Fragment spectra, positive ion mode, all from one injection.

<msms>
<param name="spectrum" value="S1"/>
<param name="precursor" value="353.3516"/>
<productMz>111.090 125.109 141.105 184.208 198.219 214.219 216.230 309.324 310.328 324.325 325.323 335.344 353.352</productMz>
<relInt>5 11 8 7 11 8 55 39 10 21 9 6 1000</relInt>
<assignment>"C6H11N2+" "C7H13N2+" "" "C12H26N+" "" "" "C13H30NO+" "C20H41N2+" "" "C21H42NO+" "C20H41N2O+" "C22H43N2+" "C22H45N2O+ precursor"</assignment>
</msms>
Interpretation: Ion formula probably C22H45N2O+. This scan alone may not settle the call. Estimated probability 0.83. RT 8.6 min.

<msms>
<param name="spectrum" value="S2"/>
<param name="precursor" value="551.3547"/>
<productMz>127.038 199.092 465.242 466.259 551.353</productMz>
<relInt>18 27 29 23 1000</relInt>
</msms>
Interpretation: Ion formula probably C31H51O8+. This scan alone may not settle the call. RT 8.5 min.

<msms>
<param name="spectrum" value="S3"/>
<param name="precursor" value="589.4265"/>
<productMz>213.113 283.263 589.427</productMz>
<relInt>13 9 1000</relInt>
<assignment>"C11H17O4+" "C18H35O2+" "C30H62NaO9+ precursor"</assignment>
</msms>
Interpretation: Tentatively CCCCCCCCCCCCCCOCCOCCOCCOCCOCCOCCOCCOCCO or a related isomer (C30H62O9, [M+Na]+). This scan alone may not settle the call. Estimated probability 0.58. RT 9.6 min.
Structure candidates for C30H62O9 [M+Na]+, most likely first: CCCCCCCCCCCCCCOCCOCCOCCOCCOCCOCCOCCOCCO 0.58; none of these 0.42

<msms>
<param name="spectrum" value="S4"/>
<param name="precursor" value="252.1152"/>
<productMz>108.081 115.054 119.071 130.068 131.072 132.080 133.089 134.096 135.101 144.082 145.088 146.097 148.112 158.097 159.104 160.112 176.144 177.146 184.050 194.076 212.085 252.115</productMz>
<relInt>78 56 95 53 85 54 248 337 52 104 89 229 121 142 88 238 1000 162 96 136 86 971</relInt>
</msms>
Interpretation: Tentative formulas, best first: C14H19ClNO+ (score 0.18, explains 79%); C12H18N3OS+ (score 0.08, explains 87%). RT 14.2 min.

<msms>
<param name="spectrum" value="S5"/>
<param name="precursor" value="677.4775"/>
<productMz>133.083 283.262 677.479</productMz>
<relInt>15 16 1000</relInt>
<assignment>"" "C18H35O2+" "C34H70NaO11+ precursor"</assignment>
</msms>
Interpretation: Tentatively CCCCCCCCCCCCCCOCCOCCOCCOCCOCCOCCOCCOCCOCCOCCO or a related isomer (C34H70O11, [M+Na]+). Likely class: Organooxygen compounds. This ion alone may not settle the call. Estimated probability 0.51. RT 9.5 min.

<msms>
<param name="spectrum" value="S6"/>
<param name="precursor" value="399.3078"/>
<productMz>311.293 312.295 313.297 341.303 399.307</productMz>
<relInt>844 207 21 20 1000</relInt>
<assignment>"C20H39O2+" "" "" "" "C21H44NaO5+ precursor"</assignment>
</msms>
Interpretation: Tentatively 2-[2-[2-(2-tridecan-7-yloxyethoxy)ethoxy]ethoxy]ethanol, CCCCCCC(CCCCCC)OCCOCCOCCOCCO or a related isomer (C21H44O5, [M+Na]+). Likely class: Organooxygen compounds. This ion alone may not settle the call. Estimated probability 0.52. RT 9.1 min.

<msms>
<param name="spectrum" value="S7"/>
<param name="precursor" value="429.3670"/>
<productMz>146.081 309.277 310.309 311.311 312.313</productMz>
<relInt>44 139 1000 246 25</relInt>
<assignment>"C6H12NO3+" "C20H37O2+" "C20H40NO+" "" ""</assignment>
</msms>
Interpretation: Likely CCCCCCCCCCCCCCCCCC(=O)NCCN(CCO)CC(=O)O or a close isomer (C24H48N2O4, [M+H]+). Likely class: Carboxylic acids and derivatives. Estimated probability 0.75. RT 8.4 min.
Structure candidates for C24H48N2O4 [M+H]+, most likely first: CCCCCCCCCCCCCCCCCC(=O)NCCN(CCO)CC(=O)O 0.75; none of these 0.25

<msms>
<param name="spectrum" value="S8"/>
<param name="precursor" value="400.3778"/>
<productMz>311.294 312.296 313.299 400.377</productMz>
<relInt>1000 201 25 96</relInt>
<assignment>"C20H39O2+" "" "" "C24H50NO3+ precursor"</assignment>
</msms>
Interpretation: Tentatively 2-hydroxyethyl-dimethyl-(2-octadecanoyloxyethyl)azanium, CCCCCCCCCCCCCCCCCC(=O)OCC[N+](C)(C)CCO or a related isomer (C24H50NO3, [M]+). Estimated probability 0.59. RT 9.1 min.
Structure candidates for C24H50NO3 [M]+, most likely first: 2-hydroxyethyl-dimethyl-(2-octadecanoyloxyethyl)azanium, CCCCCCCCCCCCCCCCCC(=O)OCC[N+](C)(C)CCO 0.59; none of these 0.41

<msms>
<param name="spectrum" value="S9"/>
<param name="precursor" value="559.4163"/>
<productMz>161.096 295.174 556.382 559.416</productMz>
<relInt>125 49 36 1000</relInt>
<assignment>"C11H13O+" "C13H27O7+" "" "C29H60NaO8+ precursor"</assignment>
</msms>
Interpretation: Ion formula probably C29H60NaO8+. Likely class: Organooxygen compounds. This scan alone may not settle the call. Estimated probability 0.72. RT 9.9 min.
Structure candidates for C29H60O8 [M+Na]+, most likely first: CCCCCCCCCCCCCOCCOCCOCCOCCOCCOCCOCCOCC 0.23; CCCCCCCCCCCCCCCOCCOCCOCCOCCOCCOCCOCCO 0.09; none of these 0.68

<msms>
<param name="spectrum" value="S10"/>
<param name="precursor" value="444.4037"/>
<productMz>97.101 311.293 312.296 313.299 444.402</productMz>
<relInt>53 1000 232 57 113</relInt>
<assignment>"C7H13+" "C20H39O2+" "" "" "C26H54NO4+ precursor"</assignment>
</msms>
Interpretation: Ion formula probably C26H54NO4+. Estimated probability 0.68. RT 9.5 min.
Structure candidates for C26H54NO4 [M]+, most likely first: CCCCCCCCCCCCCCCCCC(=O)OCC[N+](C)(C)CCOCCO (in silico) 0.11; none of these 0.89

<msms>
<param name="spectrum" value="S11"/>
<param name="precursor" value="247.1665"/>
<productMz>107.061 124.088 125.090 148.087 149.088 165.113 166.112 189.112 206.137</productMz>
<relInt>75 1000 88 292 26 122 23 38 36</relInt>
<assignment>"C6H7N2+" "C6H10N3+" "" "C8H10N3+" "" "C8H13N4+" "" "" ""</assignment>
</msms>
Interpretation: Ion formula probably C12H19N6+. Estimated probability 0.74. RT 14.3 min.

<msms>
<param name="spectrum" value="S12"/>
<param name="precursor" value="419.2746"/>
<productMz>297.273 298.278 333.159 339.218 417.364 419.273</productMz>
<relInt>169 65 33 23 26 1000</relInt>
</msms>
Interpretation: Ion formula probably C23H40NaO5+. This ion alone may not settle the call. RT 8.5 min.

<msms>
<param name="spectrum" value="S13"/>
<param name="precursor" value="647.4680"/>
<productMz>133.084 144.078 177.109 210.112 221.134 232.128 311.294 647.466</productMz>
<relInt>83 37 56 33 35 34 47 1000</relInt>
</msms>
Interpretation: Ion formula probably C33H68NaO10+. This scan alone may not settle the call. RT 10.0 min.

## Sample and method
Study organism: Homo sapiens
MS platform: maXis
Health: no asthma
Material: child mattress dust
Project: Mattress Dust
